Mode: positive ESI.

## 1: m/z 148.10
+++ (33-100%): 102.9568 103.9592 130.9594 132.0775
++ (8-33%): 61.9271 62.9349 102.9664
Likely inorganic or metal-containing ion. A better scan would help confirm this. RT 16.2 min.

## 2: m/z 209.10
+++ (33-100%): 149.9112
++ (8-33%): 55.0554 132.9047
Likely inorganic or metal-containing ion. A better scan would help confirm this. RT 16.3 min.

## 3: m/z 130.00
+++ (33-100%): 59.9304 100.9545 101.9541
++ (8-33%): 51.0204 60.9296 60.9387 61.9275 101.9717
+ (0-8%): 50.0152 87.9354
Likely inorganic or metal-containing ion. RT 16.2 min.

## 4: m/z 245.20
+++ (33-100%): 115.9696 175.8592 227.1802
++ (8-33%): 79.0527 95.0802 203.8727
Likely inorganic or metal-containing ion. A better scan would help confirm this. RT 16.2 min.

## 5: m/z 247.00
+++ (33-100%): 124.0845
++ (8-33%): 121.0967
Likely inorganic or metal-containing ion. A better scan would help confirm this. RT 16.3 min.

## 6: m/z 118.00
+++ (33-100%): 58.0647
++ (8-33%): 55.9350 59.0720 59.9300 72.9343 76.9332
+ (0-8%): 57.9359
Likely inorganic or metal-containing ion. A better scan would help confirm this. RT 16.3 min.

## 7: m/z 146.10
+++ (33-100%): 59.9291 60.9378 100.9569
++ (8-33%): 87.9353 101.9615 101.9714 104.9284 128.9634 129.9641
Likely inorganic or metal-containing ion. RT 16.3 min.

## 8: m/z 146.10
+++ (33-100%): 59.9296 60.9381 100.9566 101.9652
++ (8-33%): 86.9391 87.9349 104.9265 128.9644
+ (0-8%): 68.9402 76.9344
Likely inorganic or metal-containing ion. RT 16.3 min.

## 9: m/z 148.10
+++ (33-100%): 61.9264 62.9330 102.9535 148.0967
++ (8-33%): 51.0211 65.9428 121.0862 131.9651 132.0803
Likely inorganic or metal-containing ion. A better scan would help confirm this. RT 16.3 min.

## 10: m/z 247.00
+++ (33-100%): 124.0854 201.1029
Likely inorganic or metal-containing ion. A better scan would help confirm this. RT 16.2 min.

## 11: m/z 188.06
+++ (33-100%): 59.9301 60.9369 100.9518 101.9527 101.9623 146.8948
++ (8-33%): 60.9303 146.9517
Likely inorganic or metal-containing ion. RT 16.3 min.

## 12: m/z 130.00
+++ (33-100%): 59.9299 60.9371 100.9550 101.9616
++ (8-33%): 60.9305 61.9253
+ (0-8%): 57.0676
Likely inorganic or metal-containing ion. RT 16.3 min.

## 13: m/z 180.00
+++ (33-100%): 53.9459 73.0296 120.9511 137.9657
Likely inorganic or metal-containing ion. A better scan would help confirm this. RT 16.3 min.

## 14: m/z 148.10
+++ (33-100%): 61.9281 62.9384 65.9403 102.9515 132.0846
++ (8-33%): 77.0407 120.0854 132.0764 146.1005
Likely inorganic or metal-containing ion. A better scan would help confirm this. RT 16.2 min.

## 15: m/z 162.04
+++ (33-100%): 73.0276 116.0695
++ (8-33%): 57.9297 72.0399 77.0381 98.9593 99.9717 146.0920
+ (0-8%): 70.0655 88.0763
No confident formula. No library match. RT 16.3 min.

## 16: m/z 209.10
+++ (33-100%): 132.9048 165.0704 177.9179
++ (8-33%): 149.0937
Likely inorganic or metal-containing ion. A better scan would help confirm this. RT 16.2 min.

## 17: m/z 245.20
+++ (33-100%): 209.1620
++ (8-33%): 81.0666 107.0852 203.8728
Likely inorganic or metal-containing ion. A better scan would help confirm this. RT 16.3 min.

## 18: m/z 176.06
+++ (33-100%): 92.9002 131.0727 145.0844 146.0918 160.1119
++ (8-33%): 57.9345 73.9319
Likely inorganic or metal-containing ion. A better scan would help confirm this. RT 16.3 min.

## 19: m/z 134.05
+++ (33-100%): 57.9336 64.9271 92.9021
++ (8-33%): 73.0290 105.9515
Likely inorganic or metal-containing ion. RT 16.3 min.

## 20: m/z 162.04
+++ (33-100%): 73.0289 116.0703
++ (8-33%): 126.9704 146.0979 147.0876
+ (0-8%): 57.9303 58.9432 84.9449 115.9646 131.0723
No confident formula. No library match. RT 16.2 min.

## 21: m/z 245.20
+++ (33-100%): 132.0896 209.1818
Likely inorganic or metal-containing ion. A better scan would help confirm this. RT 16.3 min.

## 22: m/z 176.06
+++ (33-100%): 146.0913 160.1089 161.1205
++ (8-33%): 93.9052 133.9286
Likely inorganic or metal-containing ion. A better scan would help confirm this. RT 16.2 min.

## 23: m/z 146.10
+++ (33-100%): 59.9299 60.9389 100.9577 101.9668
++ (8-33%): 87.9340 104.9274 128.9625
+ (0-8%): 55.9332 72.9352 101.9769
Likely inorganic or metal-containing ion. RT 16.3 min.

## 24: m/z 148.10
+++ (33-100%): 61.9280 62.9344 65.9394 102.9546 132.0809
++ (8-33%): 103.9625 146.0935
Likely inorganic or metal-containing ion. RT 16.3 min.

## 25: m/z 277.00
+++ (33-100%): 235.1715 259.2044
Likely inorganic or metal-containing ion. A better scan would help confirm this. RT 16.3 min.

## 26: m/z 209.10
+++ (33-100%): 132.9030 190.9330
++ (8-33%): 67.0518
Likely inorganic or metal-containing ion. A better scan would help confirm this. RT 16.3 min.

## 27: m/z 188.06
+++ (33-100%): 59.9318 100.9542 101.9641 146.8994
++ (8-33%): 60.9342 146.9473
Likely inorganic or metal-containing ion. A better scan would help confirm this. RT 16.2 min.

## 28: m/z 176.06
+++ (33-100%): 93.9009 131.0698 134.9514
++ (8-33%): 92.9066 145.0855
Likely inorganic or metal-containing ion. A better scan would help confirm this. RT 16.4 min.

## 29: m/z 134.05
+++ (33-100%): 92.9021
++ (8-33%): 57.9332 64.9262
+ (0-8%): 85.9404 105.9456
Likely inorganic or metal-containing ion. RT 16.3 min.

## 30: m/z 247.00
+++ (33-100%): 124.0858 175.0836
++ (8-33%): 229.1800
Likely inorganic or metal-containing ion. A better scan would help confirm this. RT 16.4 min.

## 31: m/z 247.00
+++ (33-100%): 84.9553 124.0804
Likely inorganic or metal-containing ion. A better scan would help confirm this. RT 16.3 min.

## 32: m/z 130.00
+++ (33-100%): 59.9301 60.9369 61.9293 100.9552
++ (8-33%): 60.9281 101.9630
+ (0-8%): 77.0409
Likely inorganic or metal-containing ion. RT 16.3 min.

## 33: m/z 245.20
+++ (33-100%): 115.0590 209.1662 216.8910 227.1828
Likely inorganic or metal-containing ion. A better scan would help confirm this. RT 16.4 min.

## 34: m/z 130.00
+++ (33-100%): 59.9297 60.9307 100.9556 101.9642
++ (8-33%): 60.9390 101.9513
Likely inorganic or metal-containing ion. RT 16.3 min.

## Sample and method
Instrument: ABI Sciex 5600 TripleTOF
Preparation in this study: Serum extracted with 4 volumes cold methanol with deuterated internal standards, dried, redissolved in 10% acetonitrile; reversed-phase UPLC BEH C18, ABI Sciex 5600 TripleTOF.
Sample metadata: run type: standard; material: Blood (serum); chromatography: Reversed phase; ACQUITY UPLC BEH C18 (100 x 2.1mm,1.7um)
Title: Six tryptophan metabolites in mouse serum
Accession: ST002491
